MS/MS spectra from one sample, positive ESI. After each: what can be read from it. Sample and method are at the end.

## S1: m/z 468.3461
75.044|2
81.070|2
85.102|3 [C6H13+]
98.987|3
124.016|3 [C2H7NO3P+]
155.011|7 [C3H8O5P+]
198.054|4 [C5H13NO5P+]
283.175|4
294.317|31 [C20H40N+ (loss of C3H11O6P)]
295.321|7
312.326|13 [C20H42NO+ (loss of C3H9O5P)]
313.330|3
327.323|3
392.296|4 [C20H43NO4P+ (loss of C3H8O2)]
407.295|2
425.303|30 [C21H46O6P+ (loss of C2H5N)]
426.306|9
448.322|6
450.338|19 [C23H49NO5P+ (loss of H2O)]
465.301|3
466.329|67
468.347|100 [C23H51NO6P+ (precursor)]
Which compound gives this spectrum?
Ion formula C23H51NO6P+; adduct and structure open. Class: Glycerophospholipids. Estimated probability 1.00. Retention 547 s.

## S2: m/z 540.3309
88.040|12 [C3H6NO2+]
97.103|4
104.105|4
106.053|10
140.070|4
155.012|20 [C3H8O5P+]
173.018|8
184.074|19 [C5H15NO4P+]
260.058|4
270.279|11
281.287|3
322.309|3
355.321|100 [C22H43O3+ (loss of C3H8NO6P)]
356.324|22
368.316|12 [C22H42NO3+ (loss of C3H9O6P)]
435.287|16
522.318|12
537.409|3
538.385|18
540.334|37 [C25H51NO9P+ (precursor)]
Best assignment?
Probably LPS 19:0, C25H50NO9P, as [M+H]+. Estimated probability 0.85. Retention 564 s.

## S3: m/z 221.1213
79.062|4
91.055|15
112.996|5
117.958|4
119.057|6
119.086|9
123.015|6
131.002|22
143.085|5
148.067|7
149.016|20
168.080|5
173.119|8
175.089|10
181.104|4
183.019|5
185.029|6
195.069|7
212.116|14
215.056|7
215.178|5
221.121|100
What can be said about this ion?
Neutral losses: CH4S to 173.119. No confident formula. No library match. Retention 571 s.

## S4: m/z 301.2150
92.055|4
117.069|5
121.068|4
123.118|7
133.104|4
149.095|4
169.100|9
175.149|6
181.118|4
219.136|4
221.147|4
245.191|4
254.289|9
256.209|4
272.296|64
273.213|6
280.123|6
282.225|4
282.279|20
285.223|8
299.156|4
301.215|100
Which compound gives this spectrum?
Ion formula C18H30NaO2+; adduct and structure open. This ion alone may not settle the call. Retention 583 s.

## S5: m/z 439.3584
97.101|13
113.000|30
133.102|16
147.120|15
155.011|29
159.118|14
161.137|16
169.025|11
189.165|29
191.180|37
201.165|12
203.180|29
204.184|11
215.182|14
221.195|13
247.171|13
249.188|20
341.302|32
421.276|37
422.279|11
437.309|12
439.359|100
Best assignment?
Ion formula C30H47O2+; adduct and structure open. Retention 595 s.

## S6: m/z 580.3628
88.040|19 [C3H6NO2+]
98.985|4 [H4O4P+]
106.052|19 [C3H8NO3+]
145.088|4
155.011|18 [C3H8O5P+]
173.024|13
184.075|24 [C5H15NO4P+]
186.018|5 [C3H9NO6P+]
260.055|9
321.317|8 [C22H41O+]
322.321|4
339.288|4
395.353|100 [C25H47O3+ (loss of C3H8NO6P)]
396.356|26
397.357|4
408.351|13 [C25H46NO3+ (loss of C3H9O6P)]
409.353|4
475.320|10 [C25H48O6P+ (loss of C3H7NO3)]
562.352|18 [C28H53NO8P+ (loss of H2O)]
563.362|4
578.414|13
580.362|53 [C28H55NO9P+ (precursor)]
Identity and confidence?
A weak lead: LPS 22:1, C28H54NO9P, [M+H]+. Estimated probability 0.65. Retention 598 s.

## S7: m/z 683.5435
351.230|15
352.234|4
353.268|100 [C19H38NaO4+]
354.271|20
What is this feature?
Ion formula C38H76NaO8+; adduct and structure open. A better scan would help confirm this. Estimated probability 0.95. Retention 603 s.

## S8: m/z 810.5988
125.000|3
146.983|6
184.075|100 [C5H15NO4P+]
185.079|7
806.571|8
807.567|14
808.583|21
810.603|23 [C46H85NO8P+ (precursor)]
What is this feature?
C46H85NO8P+; most likely C46H84NO8P as [M+H]+. No structure assigned. Class: Glycerophospholipids. A better scan would help confirm this. Estimated probability 0.91. Retention 606 s.

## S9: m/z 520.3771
86.097|3 [C5H12N+]
98.985|2 [H4O4P+]
104.109|7
142.027|3 [C2H9NO4P+]
146.979|2
155.012|4
173.027|4
184.074|12 [C5H15NO4P+]
264.272|3 [C18H34N+]
348.365|45 [C24H46N+ (loss of C3H9O6P)]
349.367|10
366.376|6 [C24H48NO+ (loss of C3H7O5P)]
367.377|5
371.282|3
380.274|3
383.348|2
446.348|5
459.250|4
502.364|8
506.359|2
518.319|20
520.377|100 [C27H55NO6P+ (precursor)]
Annotation?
Best ion formula, uncertain: C27H55NO6P+. Class: Glycerophospholipids. Estimated probability 0.57. Retention 609 s.

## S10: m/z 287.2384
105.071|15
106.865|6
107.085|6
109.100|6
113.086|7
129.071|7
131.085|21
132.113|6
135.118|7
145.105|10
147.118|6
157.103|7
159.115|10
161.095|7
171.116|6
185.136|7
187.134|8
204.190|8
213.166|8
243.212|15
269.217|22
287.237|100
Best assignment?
Best ion formula, uncertain: C20H31O+. Retention 610 s.

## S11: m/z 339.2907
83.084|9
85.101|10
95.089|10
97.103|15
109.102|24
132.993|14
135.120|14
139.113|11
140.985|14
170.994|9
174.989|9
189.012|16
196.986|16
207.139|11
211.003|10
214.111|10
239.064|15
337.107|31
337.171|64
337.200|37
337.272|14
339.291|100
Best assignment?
Best ion formula, uncertain: C21H39O3+. Some main peaks are unassigned, so the spectrum may be mixed. Retention 616 s.

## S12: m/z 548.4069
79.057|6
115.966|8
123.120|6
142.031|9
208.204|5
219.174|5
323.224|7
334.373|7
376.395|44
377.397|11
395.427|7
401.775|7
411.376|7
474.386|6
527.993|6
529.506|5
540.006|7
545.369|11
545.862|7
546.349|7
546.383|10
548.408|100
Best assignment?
Tentative formulas, best first: C29H59NO6P+, score 0.14. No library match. Retention 662 s.

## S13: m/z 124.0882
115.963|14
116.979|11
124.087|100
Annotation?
Best ion formula, uncertain: C6H10N3+. A better scan would help confirm this. Retention 682 s.

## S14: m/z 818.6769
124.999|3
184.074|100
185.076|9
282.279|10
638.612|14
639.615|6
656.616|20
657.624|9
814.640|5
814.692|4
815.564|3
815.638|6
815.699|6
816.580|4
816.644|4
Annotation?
A weak lead: SM 40:2;O3, C45H89N2O7P, [M+NH4]+. Estimated probability 0.56. Retention 685 s.

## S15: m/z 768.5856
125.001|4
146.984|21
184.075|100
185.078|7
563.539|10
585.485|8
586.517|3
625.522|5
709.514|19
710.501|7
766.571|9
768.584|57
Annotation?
Neutral losses: C3H9N to 709.514. No confident formula. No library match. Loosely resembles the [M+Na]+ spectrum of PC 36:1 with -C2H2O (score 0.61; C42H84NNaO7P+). Retention 686 s.

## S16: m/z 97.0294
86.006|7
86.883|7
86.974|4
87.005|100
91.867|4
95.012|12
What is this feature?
Best ion formula, uncertain: C5H5O2+. A better scan would help confirm this. Some main peaks are unassigned, so the spectrum may be mixed. Retention 806 s.

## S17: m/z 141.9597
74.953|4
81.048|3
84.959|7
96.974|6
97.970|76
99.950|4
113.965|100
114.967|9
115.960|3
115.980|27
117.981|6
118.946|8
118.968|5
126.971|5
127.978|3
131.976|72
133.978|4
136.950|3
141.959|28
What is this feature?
Likely inorganic or metal-containing ion. Estimated probability 0.80. Retention 808 s.

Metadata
Source: Mus musculus
Mass spectrometer: Bruker impact HD (Q-TOF)
Preparation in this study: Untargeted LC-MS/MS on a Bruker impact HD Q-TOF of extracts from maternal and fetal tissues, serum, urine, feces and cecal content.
Time: embryonic day 17.5
Material: colon
Project: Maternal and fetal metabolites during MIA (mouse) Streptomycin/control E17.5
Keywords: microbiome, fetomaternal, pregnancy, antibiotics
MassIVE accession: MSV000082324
